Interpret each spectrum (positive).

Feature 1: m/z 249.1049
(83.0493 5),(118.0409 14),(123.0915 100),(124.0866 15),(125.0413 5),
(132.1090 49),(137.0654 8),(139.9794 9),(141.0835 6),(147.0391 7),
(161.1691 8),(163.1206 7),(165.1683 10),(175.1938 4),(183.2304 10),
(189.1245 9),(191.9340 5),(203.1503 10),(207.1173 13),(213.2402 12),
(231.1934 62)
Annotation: By mass alone: 124.0866 C6H10N3+, 123.0915 C7H11N2+. No confident formula. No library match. Observed at 214 s.

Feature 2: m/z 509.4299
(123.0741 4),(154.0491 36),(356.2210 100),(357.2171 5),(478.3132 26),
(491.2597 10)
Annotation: Tentative composition C30H57N2O4+. A better scan would help confirm this. Observed at 216 s.

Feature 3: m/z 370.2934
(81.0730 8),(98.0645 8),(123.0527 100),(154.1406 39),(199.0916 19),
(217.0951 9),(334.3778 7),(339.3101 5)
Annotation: Tentative composition C21H40NO4+. (p = 0.78). Observed at 222 s.

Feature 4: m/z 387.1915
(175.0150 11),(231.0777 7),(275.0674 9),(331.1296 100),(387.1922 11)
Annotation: Losses from the precursor: C4H8 to 331.1296. Candidate ion formulas, none certain: C19H32O6P+ (score 0.44, explains 100%). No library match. Observed at 239 s.

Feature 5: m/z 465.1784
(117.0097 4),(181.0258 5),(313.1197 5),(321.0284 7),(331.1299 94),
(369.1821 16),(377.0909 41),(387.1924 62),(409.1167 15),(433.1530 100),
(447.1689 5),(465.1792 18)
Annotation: Losses from the precursor: CH4O to 433.1530, C4H8 to 409.1167. Candidate ion formulas, none certain: C20H35O8P2+ (score 0.41, explains 100%). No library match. Observed at 240 s.

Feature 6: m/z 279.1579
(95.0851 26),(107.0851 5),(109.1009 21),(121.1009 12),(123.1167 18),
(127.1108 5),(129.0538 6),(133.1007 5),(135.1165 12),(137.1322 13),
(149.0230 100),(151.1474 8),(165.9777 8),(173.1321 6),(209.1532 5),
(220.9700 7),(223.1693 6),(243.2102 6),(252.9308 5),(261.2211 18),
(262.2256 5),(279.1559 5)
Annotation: Ion C16H23O4+, likely [M+H]+ of C16H22O4; structure open. (p = 0.96). Observed at 242 s.
Structure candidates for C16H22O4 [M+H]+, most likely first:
  Dibutyl phthalate, CCCCOC(=O)c1ccccc1C(=O)OCCCC 0.30
  Diisobutyl phthalate, CC(C)COC(=O)c1ccccc1C(=O)OCC(C)C 0.10
  MEHP, CCCCC(CC)COC(=O)c1ccccc1C(=O)O 0.04
  something else 0.56
Peaks:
  279.1559: C16H23O4+ precursor
  223.1693: C14H23O2+ (loss of C2O2)
  209.1532: C13H21O2+ (loss of C3H2O2)
  173.1321: C13H17+
  151.1474: C11H19+
  149.0230: C8H5O3+
  137.1322: C10H17+
  135.1165: C10H15+
  133.1007: C10H13+
  129.0538: C6H9O3+
  127.1108: C8H15O+
  123.1167: C9H15+
  121.1009: C9H13+
  109.1009: C8H13+
  107.0851: C8H11+
  95.0851: C7H11+

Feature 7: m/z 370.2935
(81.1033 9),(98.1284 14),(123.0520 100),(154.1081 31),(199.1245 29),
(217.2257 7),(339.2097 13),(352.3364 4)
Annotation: Tentative composition C21H40NO4+. A better scan would help confirm this. (p = 0.76). Observed at 246 s.

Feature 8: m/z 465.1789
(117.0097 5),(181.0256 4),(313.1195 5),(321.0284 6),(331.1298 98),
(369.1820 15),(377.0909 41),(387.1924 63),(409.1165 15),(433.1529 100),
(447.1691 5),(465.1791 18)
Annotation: Losses from the precursor: CH4O to 433.1529, C4H8 to 409.1165. Candidate ion formulas, none certain: C20H35O8P2+ (score 0.16, explains 100%). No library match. Observed at 247 s.

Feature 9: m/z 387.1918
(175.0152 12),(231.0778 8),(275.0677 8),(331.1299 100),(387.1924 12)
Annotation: Losses from the precursor: C4H8 to 331.1299. Candidate ion formulas, none certain: C19H32O6P+ (score 0.21, explains 100%). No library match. Observed at 248 s.

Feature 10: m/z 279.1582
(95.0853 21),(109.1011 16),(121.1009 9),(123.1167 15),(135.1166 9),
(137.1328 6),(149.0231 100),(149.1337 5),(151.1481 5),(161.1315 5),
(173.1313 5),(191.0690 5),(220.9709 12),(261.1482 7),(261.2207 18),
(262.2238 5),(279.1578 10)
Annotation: Ion C16H23O4+, likely [M+H]+ of C16H22O4; structure open. Class: Benzene and substituted derivatives. A better scan would help confirm this. (p = 0.85). Observed at 252 s.
Peaks:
  279.1578: C16H23O4+ precursor
  261.1482: C16H21O3+ (loss of H2O)
  191.0690: C11H11O3+ (loss of C5H12O)
  173.1313: C13H17+
  161.1315: C12H17+
  151.1481: C11H19+
  149.0231: C8H5O3+
  137.1328: C10H17+
  135.1166: C10H15+
  123.1167: C9H15+
  121.1009: C9H13+
  109.1011: C8H13+
  95.0853: C7H11+

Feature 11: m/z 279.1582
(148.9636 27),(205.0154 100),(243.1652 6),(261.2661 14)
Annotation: The ion is C16H23O4+. A better scan would help confirm this. Much of the strong signal is not assigned to this ion. Observed at 253 s.

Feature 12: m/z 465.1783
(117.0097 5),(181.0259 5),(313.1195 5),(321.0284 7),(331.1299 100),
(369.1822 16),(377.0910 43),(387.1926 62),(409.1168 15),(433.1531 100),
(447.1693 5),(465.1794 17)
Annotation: Losses from the precursor: CH4O to 433.1531, C4H8 to 409.1168. Candidate ion formulas, none certain: C20H35O8P2+ (score 0.55, explains 100%). If right, neutral C20H34O8P2, [M+H]+. If C20H35O8P2+: main product ions: 447.1693 C20H33O7P2+, 433.1531 C19H31O7P2+, 409.1168 C16H27O8P2+, 377.0910 C15H23O7P2+, 369.1822 C19H30O5P+, 321.0284 C11H15O7P2+, 313.1195 C15H22O5P+, 181.0259 C5H10O5P+. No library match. Observed at 258 s.

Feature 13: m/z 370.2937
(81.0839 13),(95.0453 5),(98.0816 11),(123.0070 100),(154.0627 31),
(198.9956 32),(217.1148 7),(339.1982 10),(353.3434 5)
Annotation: Tentative composition C21H40NO4+. A better scan would help confirm this. (p = 0.78). Observed at 260 s.
Peaks:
  154.0627: C8H10O3+•

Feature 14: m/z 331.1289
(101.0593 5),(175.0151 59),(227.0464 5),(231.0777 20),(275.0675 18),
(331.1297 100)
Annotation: Tentative composition C15H24O6P+. (p = 0.50). Observed at 265 s.
Structure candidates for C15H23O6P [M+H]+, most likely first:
  CCCCOP(=O)(OCC1(CO)COC1)Oc1ccccc1 (in silico) 0.15
  something else 0.85
Peaks:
  331.1297: C15H24O6P+ precursor
  275.0675: C11H16O6P+ (loss of C4H8)
  231.0777: C10H16O4P+
  227.0464: C10H12O4P+
  175.0151: C6H8O4P+
  101.0593: C5H9O2+

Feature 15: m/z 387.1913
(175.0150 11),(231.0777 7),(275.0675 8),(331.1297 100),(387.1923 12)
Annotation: Tentative composition C21H32KO4+. Another ion of the same compound would help confirm this. (p = 0.53). Observed at 268 s.
Peaks:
  387.1923: C21H32KO4+ precursor
  331.1297: C17H24KO4+ (loss of C4H8)
  275.0675: C13H16KO4+
  231.0777: C12H16KO2+
  175.0150: C8H8KO2+

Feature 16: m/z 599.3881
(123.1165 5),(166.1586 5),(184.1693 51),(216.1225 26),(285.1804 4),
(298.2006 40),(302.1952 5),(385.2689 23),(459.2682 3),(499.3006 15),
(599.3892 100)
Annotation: By mass alone: 166.1586 C11H20N+, 123.1165 C9H15+. Candidate ion formulas, none certain: C31H55N2O9+ (score 0.31, explains 96%). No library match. Observed at 273 s.

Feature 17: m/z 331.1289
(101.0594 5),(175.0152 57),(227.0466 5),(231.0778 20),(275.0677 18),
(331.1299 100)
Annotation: Tentative composition C15H24O6P+. (p = 0.50). Observed at 275 s.
Structure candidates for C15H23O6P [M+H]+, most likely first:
  CCCCOP(=O)(OCC1(CO)COC1)Oc1ccccc1 (in silico) 0.15
  something else 0.85
Peaks:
  331.1299: C15H24O6P+ precursor
  275.0677: C11H16O6P+ (loss of C4H8)
  231.0778: C10H16O4P+
  227.0466: C10H12O4P+
  175.0152: C6H8O4P+
  101.0594: C5H9O2+

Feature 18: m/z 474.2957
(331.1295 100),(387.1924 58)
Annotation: Candidate ion formulas, none certain: C24H45NO6P+ (score 0.64, explains 87%). If right, neutral C24H44NO6P, [M+H]+. If C24H45NO6P+: assigned ions: 387.1924 C19H32O6P+, 331.1295 C15H24O6P+. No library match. Observed at 276 s.

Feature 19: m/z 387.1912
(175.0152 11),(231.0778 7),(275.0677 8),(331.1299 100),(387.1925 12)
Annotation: Losses from the precursor: C4H8 to 331.1299. Candidate ion formulas, none certain: C19H32O6P+ (score 0.56, explains 100%); C24H28NaO3+ (score 0.09, explains 100%). If C19H32O6P+: assigned ions: 331.1299 C15H24O6P+, 275.0677 C11H16O6P+, 231.0778 C10H16O4P+, 175.0152 C6H8O4P+. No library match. Observed at 277 s.

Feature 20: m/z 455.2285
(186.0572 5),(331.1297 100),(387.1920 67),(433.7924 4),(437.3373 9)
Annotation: Tentative composition C25H27N8O+. A better scan would help confirm this. (p = 0.69). Observed at 278 s.
Peaks:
  387.1920: C22H23N6O+ (loss of C3H4N2)
  331.1297: C18H15N6O+

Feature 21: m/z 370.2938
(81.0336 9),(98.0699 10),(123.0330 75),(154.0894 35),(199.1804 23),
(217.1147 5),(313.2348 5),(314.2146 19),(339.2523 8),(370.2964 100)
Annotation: Tentative composition C21H40NO4+. A better scan would help confirm this. Observed at 282 s.

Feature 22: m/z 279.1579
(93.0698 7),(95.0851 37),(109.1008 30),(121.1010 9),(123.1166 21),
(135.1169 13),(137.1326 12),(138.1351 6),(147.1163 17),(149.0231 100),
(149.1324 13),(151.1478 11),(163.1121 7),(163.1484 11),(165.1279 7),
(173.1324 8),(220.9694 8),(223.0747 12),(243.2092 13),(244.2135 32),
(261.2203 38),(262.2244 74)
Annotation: Ion C16H23O4+, likely [M+H]+ of C16H22O4; structure open. (p = 0.83). Observed at 283 s.
Structure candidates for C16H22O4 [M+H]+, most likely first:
  Dibutyl phthalate, CCCCOC(=O)c1ccccc1C(=O)OCCCC 0.14
  Diisobutyl phthalate, CC(C)COC(=O)c1ccccc1C(=O)OCC(C)C 0.11
  MEHP, CCCCC(CC)COC(=O)c1ccccc1C(=O)O 0.04
  Octyl hydrogen phthalate, CCCCCCCCOC(=O)c1ccccc1C(=O)O 0.03
  something else 0.68
Peaks:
  173.1324: C13H17+
  165.1279: C11H17O+
  163.1484: C12H19+
  163.1121: C11H15O+
  151.1478: C11H19+
  149.1324: C11H17+
  149.0231: C8H5O3+
  147.1163: C11H15+
  137.1326: C10H17+
  135.1169: C10H15+
  123.1166: C9H15+
  121.1010: C9H13+
  109.1008: C8H13+
  95.0851: C7H11+
  93.0698: C7H9+

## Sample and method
Species: Homo sapiens
Mass spectrometer: LTQ Velos ETD
Method: LC-MS/MS lipidomics, positive mode
Clinical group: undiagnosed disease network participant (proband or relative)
Material: blood plasma
Title: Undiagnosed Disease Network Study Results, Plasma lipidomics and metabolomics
